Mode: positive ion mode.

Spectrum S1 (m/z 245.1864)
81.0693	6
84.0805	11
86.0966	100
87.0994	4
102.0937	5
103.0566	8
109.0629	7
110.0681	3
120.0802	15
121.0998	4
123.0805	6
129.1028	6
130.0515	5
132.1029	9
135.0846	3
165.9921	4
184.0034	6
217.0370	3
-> Likely H-Ile-Leu-OH, CCC(C)C(N)C(=O)NC(CC(C)C)C(=O)O or a close isomer (C12H24N2O3, [M+H]+). Estimated probability 0.76. Elutes at 142 s.
Ranked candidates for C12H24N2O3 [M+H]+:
30% Leucylleucine, CC(C)CC(N)C(=O)NC(CC(C)C)C(=O)O
8% H-Leu-Ile-OH, CCC(C)C(NC(=O)C(N)CC(C)C)C(=O)O
6% H-Ile-Leu-OH, CCC(C)C(N)C(=O)NC(CC(C)C)C(=O)O
4% Isoleucylisoleucine, CCC(C)C(N)C(=O)NC(C(=O)O)C(C)CC
52% not listed
Peak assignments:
132.1029 C6H14NO2+ (C6H11NO lost)
129.1028 C6H13N2O+ (C6H12O2 lost)
120.0802 C8H10N+ (C4H15NO3 lost)
86.0966 C5H12N+ (C7H13NO3 lost)
84.0805 C5H10N+ (C7H15NO3 lost)
81.0693 C6H9+ (C6H16N2O3 lost)

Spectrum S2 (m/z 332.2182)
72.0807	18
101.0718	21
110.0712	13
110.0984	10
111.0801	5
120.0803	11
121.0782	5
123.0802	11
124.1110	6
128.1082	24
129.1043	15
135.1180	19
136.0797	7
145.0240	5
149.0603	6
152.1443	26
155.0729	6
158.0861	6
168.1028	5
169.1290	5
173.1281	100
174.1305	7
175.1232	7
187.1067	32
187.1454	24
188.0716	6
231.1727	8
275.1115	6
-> Ion C15H30N3O5+, likely [M+H]+ of C15H29N3O5; structure open. Estimated probability 0.73. Elutes at 157 s.
Ranked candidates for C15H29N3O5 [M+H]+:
15% Thr-Val-Leu, CC(C)CC(NC(=O)C(NC(=O)C(N)C(C)O)C(C)C)C(=O)O
14% Thr-Val-Ile, CCC(C)C(NC(=O)C(NC(=O)C(N)C(C)O)C(C)C)C(=O)O
7% Ser-Ile-Ile, CCC(C)C(NC(=O)C(NC(=O)C(N)CO)C(C)CC)C(=O)O
64% not listed
Peak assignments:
187.1454 C9H19N2O2+ (C6H11NO3 lost)
187.1067 C8H15N2O3+ (C7H15NO2 lost)
175.1232 C11H15N2+ (C4H15NO5 lost)
173.1281 C8H17N2O2+ (C7H13NO3 lost)
168.1028 C9H14NO2+ (C6H16N2O3 lost)
152.1443 C10H18N+ (C5H12N2O5 lost)
149.0603 C9H9O2+ (C6H21N3O3 lost)
145.0240 C4H5N2O4+ (C11H25NO lost)
124.1110 C8H14N+
120.0803 C8H10N+
111.0801 C7H11O+
110.0712 C5H8N3+
101.0718 C4H9N2O+
72.0807 C4H10N+

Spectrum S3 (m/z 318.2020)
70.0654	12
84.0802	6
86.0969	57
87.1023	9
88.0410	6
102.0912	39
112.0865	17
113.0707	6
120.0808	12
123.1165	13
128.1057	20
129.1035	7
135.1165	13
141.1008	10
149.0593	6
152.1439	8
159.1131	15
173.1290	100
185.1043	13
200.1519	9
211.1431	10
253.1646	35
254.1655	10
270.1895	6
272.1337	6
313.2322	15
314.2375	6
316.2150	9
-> Ion C14H28N3O5+, likely [M+H]+ of C14H27N3O5; structure open. This scan alone may not settle the call. Estimated probability 0.88. Elutes at 162 s.
Ranked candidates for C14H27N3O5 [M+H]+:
6% Ser-Val-Leu, CC(C)CC(NC(=O)C(NC(=O)C(N)CO)C(C)C)C(=O)O
4% Ser-Val-Ile, CCC(C)C(NC(=O)C(NC(=O)C(N)CO)C(C)C)C(=O)O
90% not listed
Peak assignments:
211.1431 C11H19N2O2+ (C3H9NO3 lost)
173.1290 C8H17N2O2+ (C6H11NO3 lost)
159.1131 C7H15N2O2+ (C7H13NO3 lost)
152.1439 C10H18N+ (C4H10N2O5 lost)
149.0593 C9H9O2+ (C5H19N3O3 lost)
135.1165 C10H15+ (C4H13N3O5 lost)
123.1165 C9H15+ (C5H13N3O5 lost)
120.0808 C8H10N+ (C6H18N2O5 lost)
113.0707 C5H9N2O+
112.0865 C5H10N3+
102.0912 C5H12NO+
86.0969 C5H12N+
84.0802 C5H10N+
70.0654 C4H8N+

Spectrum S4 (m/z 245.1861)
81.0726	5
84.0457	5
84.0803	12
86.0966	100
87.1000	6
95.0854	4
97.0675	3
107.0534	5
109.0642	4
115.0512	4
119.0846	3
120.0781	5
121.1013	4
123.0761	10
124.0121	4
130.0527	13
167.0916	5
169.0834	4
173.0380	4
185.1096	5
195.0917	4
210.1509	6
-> Likely H-Ile-Leu-OH, CCC(C)C(N)C(=O)NC(CC(C)C)C(=O)O or a close isomer (C12H24N2O3, [M+H]+). Estimated probability 0.73. Elutes at 181 s.
Ranked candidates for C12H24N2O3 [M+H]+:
30% Leucylleucine, CC(C)CC(N)C(=O)NC(CC(C)C)C(=O)O
8% H-Leu-Ile-OH, CCC(C)C(NC(=O)C(N)CC(C)C)C(=O)O
6% H-Ile-Leu-OH, CCC(C)C(N)C(=O)NC(CC(C)C)C(=O)O
4% Isoleucylisoleucine, CCC(C)C(N)C(=O)NC(C(=O)O)C(C)CC
52% not listed
Peak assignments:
109.0642 C7H9O+ (C5H16N2O2 lost)
95.0854 C7H11+ (C5H14N2O3 lost)
86.0966 C5H12N+ (C7H13NO3 lost)
84.0803 C5H10N+ (C7H15NO3 lost)

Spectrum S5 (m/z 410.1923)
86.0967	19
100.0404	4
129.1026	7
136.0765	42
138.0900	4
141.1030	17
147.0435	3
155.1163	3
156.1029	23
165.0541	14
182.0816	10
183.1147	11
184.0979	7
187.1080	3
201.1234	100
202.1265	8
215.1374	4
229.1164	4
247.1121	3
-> Ion C19H28N3O7+, likely [M+H]+ of C19H27N3O7; structure open. Estimated probability 0.92. Elutes at 181 s.
Ranked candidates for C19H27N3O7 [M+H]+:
30% Asp-Leu-Tyr, CC(C)CC(NC(=O)C(N)CC(=O)O)C(=O)NC(Cc1ccc(O)cc1)C(=O)O
7% Asp-Ile-Tyr, CCC(C)C(NC(=O)C(N)CC(=O)O)C(=O)NC(Cc1ccc(O)cc1)C(=O)O
63% not listed
Peak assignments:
201.1234 C9H17N2O3+
184.0979 C9H14NO3+
182.0816 C9H12NO3+
165.0541 C9H9O3+
156.1029 C8H14NO2+
141.1030 C7H13N2O+
136.0765 C8H10NO+
129.1026 C6H13N2O+
86.0967 C5H12N+

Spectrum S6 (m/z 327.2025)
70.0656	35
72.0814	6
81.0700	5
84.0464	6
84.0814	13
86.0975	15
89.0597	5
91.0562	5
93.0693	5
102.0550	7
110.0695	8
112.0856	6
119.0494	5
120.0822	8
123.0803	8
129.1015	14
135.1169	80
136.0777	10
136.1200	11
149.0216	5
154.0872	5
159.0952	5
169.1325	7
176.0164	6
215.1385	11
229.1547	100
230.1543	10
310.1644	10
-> Formula candidates: C15H27N4O4+ (74% of fragment height). Low-mass fragments fit 135.1169 C10H15+, 102.0550 C4H8NO2+, 89.0597 C4H9O2+, 86.0975 C5H12N+, 84.0814 C5H10N+, 81.0700 C6H9+, 72.0814 C4H10N+, 70.0656 C4H8N+. Elutes at 186 s.

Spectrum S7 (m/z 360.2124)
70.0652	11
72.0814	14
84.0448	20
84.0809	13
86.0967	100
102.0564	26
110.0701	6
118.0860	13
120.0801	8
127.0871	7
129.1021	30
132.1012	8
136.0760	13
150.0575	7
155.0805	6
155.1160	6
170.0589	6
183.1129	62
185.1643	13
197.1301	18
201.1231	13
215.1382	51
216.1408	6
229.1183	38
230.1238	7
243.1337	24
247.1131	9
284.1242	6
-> Ion C16H30N3O6+, likely [M+H]+ of C16H29N3O6; structure open. Estimated probability 0.86. Elutes at 189 s.
Peak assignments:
243.1337 C11H19N2O4+ (C5H11NO2 lost)
229.1183 C10H17N2O4+ (C6H13NO2 lost)
215.1382 C10H19N2O3+ (C6H11NO3 lost)
201.1231 C9H17N2O3+ (C7H13NO3 lost)
185.1643 C10H21N2O+ (C6H9NO5 lost)
183.1129 C9H15N2O2+ (C7H15NO4 lost)
170.0589 C11H8NO+ (C5H22N2O5 lost)
155.0805 C7H11N2O2+
136.0760 C8H10NO+
132.1012 C6H14NO2+
129.1021 C6H13N2O+
127.0871 C6H11N2O+
120.0801 C8H10N+
118.0860 C5H12NO2+
86.0967 C5H12N+
84.0809 C5H10N+
84.0448 C4H6NO+
72.0814 C4H10N+
70.0652 C4H8N+

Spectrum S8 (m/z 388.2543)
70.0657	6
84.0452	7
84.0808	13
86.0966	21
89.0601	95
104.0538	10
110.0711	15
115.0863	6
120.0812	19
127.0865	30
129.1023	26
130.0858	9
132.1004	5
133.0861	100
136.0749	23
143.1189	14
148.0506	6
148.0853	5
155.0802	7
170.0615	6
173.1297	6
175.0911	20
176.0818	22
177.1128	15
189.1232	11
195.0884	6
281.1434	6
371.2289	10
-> Tentative composition C16H38NO9+. Estimated probability 0.58. Elutes at 199 s.
Peak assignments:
371.2289 C16H35O9+ (NH3 lost)
177.1128 C8H17O4+
133.0861 C6H13O3+
89.0601 C4H9O2+

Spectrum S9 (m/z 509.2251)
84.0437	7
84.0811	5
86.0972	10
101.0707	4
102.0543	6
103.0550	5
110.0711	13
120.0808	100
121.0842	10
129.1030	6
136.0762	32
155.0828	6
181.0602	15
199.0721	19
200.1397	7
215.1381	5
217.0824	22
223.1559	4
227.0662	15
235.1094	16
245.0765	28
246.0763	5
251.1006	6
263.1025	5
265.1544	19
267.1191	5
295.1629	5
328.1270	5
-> Low-mass fragments fit 136.0762 C8H10NO+, 129.1030 C6H13N2O+, 120.0808 C8H10N+, 103.0550 C8H7+, 102.0543 C4H8NO2+, 86.0972 C5H12N+, 84.0437 C4H6NO+. Elutes at 204 s.

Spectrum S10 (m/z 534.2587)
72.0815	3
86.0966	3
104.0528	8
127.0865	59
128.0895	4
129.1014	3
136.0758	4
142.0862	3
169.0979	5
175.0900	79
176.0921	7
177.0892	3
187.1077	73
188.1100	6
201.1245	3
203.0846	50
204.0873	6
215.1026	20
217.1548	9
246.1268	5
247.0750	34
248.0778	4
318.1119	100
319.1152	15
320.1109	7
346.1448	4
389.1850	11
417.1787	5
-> Tentative composition C22H40N5O8S+. Estimated probability 0.58. Elutes at 205 s.
Ranked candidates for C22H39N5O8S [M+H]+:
13% CC(C)C(NC(=O)C(NC(=O)C(CC(=O)O)NC(=O)C(NC(=O)C(N)CS)C(C)C)C(C)C)C(=O)O (in silico)
87% not listed
Peak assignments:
417.1787 C17H29N4O6S+ (C5H11NO2 lost)
389.1850 C16H29N4O5S+ (C6H11NO3 lost)
318.1119 C12H20N3O5S+
217.1548 C10H21N2O3+
215.1026 C9H15N2O4+
187.1077 C8H15N2O3+
175.0900 C7H15N2OS+
169.0979 C8H13N2O2+
127.0865 C6H11N2O+
104.0528 C4H10NS+

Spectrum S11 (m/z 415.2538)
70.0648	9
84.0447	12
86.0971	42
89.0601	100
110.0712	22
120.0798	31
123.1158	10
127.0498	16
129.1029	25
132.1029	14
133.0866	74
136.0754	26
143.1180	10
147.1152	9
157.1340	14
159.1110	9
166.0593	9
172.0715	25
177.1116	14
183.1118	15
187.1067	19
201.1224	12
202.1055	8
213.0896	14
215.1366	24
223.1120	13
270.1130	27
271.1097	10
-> Low-mass fragments fit 157.1340 C8H17N2O+, 133.0866 C6H13O3+, 132.1029 C6H14NO2+, 129.1029 C6H13N2O+, 127.0498 C5H7N2O2+, 89.0601 C4H9O2+, 86.0971 C5H12N+, 84.0447 C4H6NO+, 70.0648 C4H8N+. Elutes at 208 s.

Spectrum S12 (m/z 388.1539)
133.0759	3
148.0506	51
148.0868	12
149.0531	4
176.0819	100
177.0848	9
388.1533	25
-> [M+H]+ of C19H22ClN5O2; best candidate, uncertain: 4'-hydroxytrazodone, O=c1n(CCCN2CCN(c3ccc(O)c(Cl)c3)CC2)nc2ccccn12. Likely class: Diazinanes. Estimated probability 0.63. Elutes at 210 s.
Ranked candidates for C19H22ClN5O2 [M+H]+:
63% 4'-hydroxytrazodone, O=c1n(CCCN2CCN(c3ccc(O)c(Cl)c3)CC2)nc2ccccn12
4% O=c1n(CCC[N+]2([O-])CCN(c3cccc(Cl)c3)CC2)nc2ccccn12
33% not listed
Peak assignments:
388.1533 precursor
176.0819 C9H10N3O+
148.0868 C8H10N3+
148.0506 C7H6N3O+

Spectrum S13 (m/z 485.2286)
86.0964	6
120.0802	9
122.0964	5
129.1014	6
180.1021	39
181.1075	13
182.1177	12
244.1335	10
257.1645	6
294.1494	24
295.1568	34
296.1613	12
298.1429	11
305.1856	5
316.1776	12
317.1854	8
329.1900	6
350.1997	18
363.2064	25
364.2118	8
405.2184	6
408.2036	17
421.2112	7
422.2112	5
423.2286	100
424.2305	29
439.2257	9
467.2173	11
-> Formula candidates: C26H33N2O7+ (94% of fragment height). If right, neutral C26H32N2O7, [M+H]+. Assuming C26H33N2O7+: fragment formulas: 467.2173 C26H31N2O6+, 439.2257 C25H31N2O5+, 423.2286 C25H31N2O4+, 421.2112 C25H29N2O4+, 408.2036 C21H30NO7+, 405.2184 C25H29N2O3+, 363.2064 C23H27N2O2+, 329.1900 C24H25O+, 317.1854 C18H25N2O3+, 305.1856 C17H25N2O3+, 298.1429 C18H20NO3+, 294.1494 C19H20NO2+, 257.1645 C16H21N2O+, 244.1335 C15H18NO2+, 182.1177 C10H16NO2+, 180.1021 C10H14NO2+, 129.1014 C6H13N2O+, 122.0964 C8H12N+, 120.0802 C8H10N+, 86.0964 C5H12N+. Neutral losses: H2O to 467.2173. Elutes at 210 s.

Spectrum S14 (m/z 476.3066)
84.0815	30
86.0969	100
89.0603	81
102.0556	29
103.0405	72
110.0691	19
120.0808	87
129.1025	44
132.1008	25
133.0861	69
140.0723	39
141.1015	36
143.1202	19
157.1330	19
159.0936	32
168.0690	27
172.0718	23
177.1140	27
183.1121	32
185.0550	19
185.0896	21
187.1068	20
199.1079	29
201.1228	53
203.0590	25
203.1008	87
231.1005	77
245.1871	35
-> Tentative composition C20H46NO11+. This scan alone may not settle the call. Elutes at 217 s.

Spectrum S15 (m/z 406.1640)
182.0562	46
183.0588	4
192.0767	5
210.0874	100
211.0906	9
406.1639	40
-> Tentative composition C19H25ClN5O3+. Estimated probability 0.57. Elutes at 218 s.
Peak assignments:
406.1639 precursor
210.0874 C9H12N3O3+ (C10H13ClN2 lost)
192.0767 C9H10N3O2+
182.0562 C7H8N3O3+

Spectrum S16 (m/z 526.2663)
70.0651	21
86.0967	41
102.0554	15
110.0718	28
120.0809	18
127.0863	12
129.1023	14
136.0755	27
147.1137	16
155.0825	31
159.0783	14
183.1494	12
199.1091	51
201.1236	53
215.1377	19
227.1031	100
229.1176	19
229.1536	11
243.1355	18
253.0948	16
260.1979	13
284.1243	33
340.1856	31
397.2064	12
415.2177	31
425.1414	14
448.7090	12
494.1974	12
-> Low-mass fragments fit 120.0809 C8H10N+, 102.0554 C4H8NO2+, 86.0967 C5H12N+, 70.0651 C4H8N+. Elutes at 220 s.

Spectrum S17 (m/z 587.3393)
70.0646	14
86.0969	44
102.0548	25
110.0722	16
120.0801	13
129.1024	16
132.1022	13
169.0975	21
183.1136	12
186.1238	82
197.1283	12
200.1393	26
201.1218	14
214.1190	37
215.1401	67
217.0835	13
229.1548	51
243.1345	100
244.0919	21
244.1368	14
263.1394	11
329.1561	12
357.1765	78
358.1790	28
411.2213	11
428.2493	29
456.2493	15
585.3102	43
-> Low-mass fragments fit 120.0801 C8H10N+, 102.0548 C4H8NO2+, 86.0969 C5H12N+, 70.0646 C4H8N+. Elutes at 220 s.

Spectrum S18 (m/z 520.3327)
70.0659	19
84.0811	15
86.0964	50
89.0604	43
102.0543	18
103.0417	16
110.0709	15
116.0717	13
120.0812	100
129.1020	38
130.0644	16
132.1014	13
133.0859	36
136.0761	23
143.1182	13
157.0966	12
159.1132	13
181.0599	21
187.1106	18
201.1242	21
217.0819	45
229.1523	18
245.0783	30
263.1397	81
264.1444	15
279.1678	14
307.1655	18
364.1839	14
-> Ion formula C22H50NO12+; adduct and structure open. This scan alone may not settle the call. Elutes at 223 s.

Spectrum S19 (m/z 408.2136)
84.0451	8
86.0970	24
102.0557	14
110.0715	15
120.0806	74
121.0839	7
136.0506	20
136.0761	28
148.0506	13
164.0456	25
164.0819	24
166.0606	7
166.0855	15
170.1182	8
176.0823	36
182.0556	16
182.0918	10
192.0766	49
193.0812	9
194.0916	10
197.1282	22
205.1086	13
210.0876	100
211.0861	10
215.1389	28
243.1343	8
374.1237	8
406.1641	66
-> Ion C20H30N3O6+, likely [M+H]+ of C20H29N3O6; structure open. This scan alone may not settle the call. Estimated probability 0.71. Elutes at 226 s.
Ranked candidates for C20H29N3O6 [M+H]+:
22% Glu-Ile-Phe, CCC(C)C(NC(=O)C(N)CCC(=O)O)C(=O)NC(Cc1ccccc1)C(=O)O
5% Leu-Glu-Phe, CC(C)CC(N)C(=O)NC(CCC(=O)O)C(=O)NC(Cc1ccccc1)C(=O)O
4% Glu-Leu-Phe, CC(C)CC(NC(=O)C(N)CCC(=O)O)C(=O)NC(Cc1ccccc1)C(=O)O
69% not listed
Peak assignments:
243.1343 C11H19N2O4+ (C9H11NO2 lost)
215.1389 C10H19N2O3+ (C10H11NO3 lost)
211.0861 C13H11N2O+ (C7H19NO5 lost)
210.0876 C9H12N3O3+ (C11H18O3 lost)
205.1086 C12H15NO2+•
197.1282 C10H17N2O2+
194.0916 C9H12N3O2+
192.0766 C9H10N3O2+
182.0918 C8H12N3O2+
182.0556 C7H8N3O3+
176.0823 C9H10N3O+
170.1182 C9H16NO2+
166.0855 C9H12NO2+
166.0606 C7H8N3O2+
164.0819 C8H10N3O+
164.0456 C7H6N3O2+
148.0506 C7H6N3O+
136.0761 C8H10NO+
136.0506 C6H6N3O+
120.0806 C8H10N+
110.0715 C5H8N3+
102.0557 C4H8NO2+
86.0970 C5H12N+
84.0451 C4H6NO+

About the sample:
Organism: Homo sapiens
Mass spectrometer: maXis
Material: feces (swab extract)
Method: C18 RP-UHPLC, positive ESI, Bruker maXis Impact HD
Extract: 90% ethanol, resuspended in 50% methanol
Title: feeding study
